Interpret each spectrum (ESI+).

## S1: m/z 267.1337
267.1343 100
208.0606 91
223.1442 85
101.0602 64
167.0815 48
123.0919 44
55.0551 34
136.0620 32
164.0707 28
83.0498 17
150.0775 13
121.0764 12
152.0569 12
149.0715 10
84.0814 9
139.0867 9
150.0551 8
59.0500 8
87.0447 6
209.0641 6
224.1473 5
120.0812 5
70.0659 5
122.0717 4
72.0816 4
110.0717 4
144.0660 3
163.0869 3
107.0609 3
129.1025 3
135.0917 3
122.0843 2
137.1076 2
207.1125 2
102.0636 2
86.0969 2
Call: Tentative composition C13H19N2O4+. This scan alone may not settle the call. It comes off at 0.4 min.
Peak formulas, by exact mass: 55.0551 C4H7+ | 59.0500 C3H7O+ | 70.0659 C4H8N+ (C9H11NO4 lost) | 72.0816 C4H10N+ (C9H9NO4 lost) | 83.0498 C5H7O+ (C8H12N2O3 lost) | 84.0814 C5H10N+ (C8H9NO4 lost) | 87.0447 C4H7O2+ (C9H12N2O2 lost) | 101.0602 C5H9O2+ (C8H10N2O2 lost) | 120.0812 C8H10N+ (C5H9NO4 lost) | 121.0764 C7H9N2+ (C6H10O4 lost) | 123.0919 C7H11N2+ (C6H8O4 lost) | 139.0867 C7H11N2O+ (C6H8O3 lost) | 149.0715 C8H9N2O+ (C5H10O3 lost) | 150.0551 C8H8NO2+ (C5H11NO2 lost) | 164.0707 C9H10NO2+ (C4H9NO2 lost) | 167.0815 C8H11N2O2+ (C5H8O2 lost) | 208.0606 C10H10NO4+ (C3H9N lost) | 223.1442 C12H19N2O2+ (CO2 lost) | 267.1343 C13H19N2O4+ (precursor)

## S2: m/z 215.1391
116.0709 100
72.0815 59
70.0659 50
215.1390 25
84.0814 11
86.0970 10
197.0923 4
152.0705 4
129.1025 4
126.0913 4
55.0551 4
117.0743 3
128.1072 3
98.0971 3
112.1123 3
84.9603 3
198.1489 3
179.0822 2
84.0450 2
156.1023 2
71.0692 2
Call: Likely Valylproline, CC(C)C(N)C(=O)N1CCCC1C(=O)O or a close isomer (C10H18N2O3, [M+H]+). Class: Carboxylic acids and derivatives. It comes off at 0.4 min.
Chance of each structure for C10H18N2O3 [M+H]+: Valylproline, CC(C)C(N)C(=O)N1CCCC1C(=O)O (0.74) | something else (0.26)
Peak formulas, by exact mass: 70.0659 C4H8N+ (C6H11NO3 lost) | 72.0815 C4H10N+ (C6H9NO3 lost) | 84.0814 C5H10N+ (C5H9NO3 lost) | 86.0970 C5H12N+ (C5H7NO3 lost) | 116.0709 C5H10NO2+ (C5H9NO lost) | 215.1390 C10H19N2O3+ (precursor)

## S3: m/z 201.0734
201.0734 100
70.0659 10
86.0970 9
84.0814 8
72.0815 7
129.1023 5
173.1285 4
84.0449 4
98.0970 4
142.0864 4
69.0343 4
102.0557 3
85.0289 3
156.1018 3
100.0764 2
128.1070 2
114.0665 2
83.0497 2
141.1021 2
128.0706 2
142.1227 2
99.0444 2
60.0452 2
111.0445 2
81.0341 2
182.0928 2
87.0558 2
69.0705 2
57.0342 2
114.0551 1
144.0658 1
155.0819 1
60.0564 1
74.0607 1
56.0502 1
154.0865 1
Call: Small ions: 155.0819 C7H11N2O2+, 144.0658 C6H10NO3+, 128.0706 C6H10NO2+, 84.0449 C4H6NO+, 69.0705 C5H9+. No formula scored well. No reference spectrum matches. It comes off at 0.4 min.

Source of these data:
Sample origin: Rattus norvegicus
MS platform: Q Exactive
Sample metadata: strain: Sprague Dawley; treatment: prebiotic diet (GOS and polydextrose); method: C18 reverse phase, positive mode, Q Exactive; time: time point 3; extract: methanol-water methanol-water (1:1); latitude and longitude as deposited: 42.06 N, 87.67 W; sleep: sleep deprivation; material: feces
Data set: ONR Primary - Stool and Plasma
Tags: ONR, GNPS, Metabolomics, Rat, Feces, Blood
